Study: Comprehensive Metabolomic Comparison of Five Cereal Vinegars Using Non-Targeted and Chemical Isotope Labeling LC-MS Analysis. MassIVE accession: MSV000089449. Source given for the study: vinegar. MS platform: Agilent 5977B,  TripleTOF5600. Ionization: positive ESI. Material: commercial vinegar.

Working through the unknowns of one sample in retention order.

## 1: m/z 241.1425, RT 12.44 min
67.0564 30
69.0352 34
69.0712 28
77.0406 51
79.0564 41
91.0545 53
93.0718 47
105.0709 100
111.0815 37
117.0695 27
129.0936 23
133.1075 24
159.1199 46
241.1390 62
Fragments with one fitting formula: 111.0815 C7H11O+, 105.0709 C8H9+, 91.0545 C7H7+. Often a marker: 91.0545 (benzyl or tropylium); isomers are possible.

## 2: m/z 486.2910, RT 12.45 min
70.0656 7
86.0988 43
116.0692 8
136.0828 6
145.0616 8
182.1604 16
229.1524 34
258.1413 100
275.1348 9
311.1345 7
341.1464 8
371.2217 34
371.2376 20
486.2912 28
Ion formula probably C22H40N5O7+. (p = 0.80).
Peak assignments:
486.2912: C22H40N5O7+ precursor
371.2217: C21H29N3O3+•
341.1464: C14H21N4O6+ (loss of C8H19NO)
311.1345: C13H19N4O5+ (loss of C9H21NO2)
275.1348: C10H19N4O5+
258.1413: C6H20N5O6+
145.0616: C5H9N2O3+
70.0656: C4H8N+

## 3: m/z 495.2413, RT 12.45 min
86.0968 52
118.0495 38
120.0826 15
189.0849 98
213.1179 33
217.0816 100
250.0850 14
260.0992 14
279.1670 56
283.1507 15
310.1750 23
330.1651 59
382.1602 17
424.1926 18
Ion formula probably C23H35N4O8+. (p = 0.53).
Peak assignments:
424.1926: C19H28N4O7+•
382.1602: C17H24N3O7+ (loss of C6H11NO)
330.1651: C14H24N3O6+ (loss of C9H11NO2)
310.1750: C15H24N3O4+ (loss of C8H11NO4)
283.1507: C10H23N2O7+
279.1670: C10H23N4O5+
260.0992: C10H16N2O6+•
217.0816: C8H13N2O5+
118.0495: C4H8NO3+
86.0968: C5H12N+
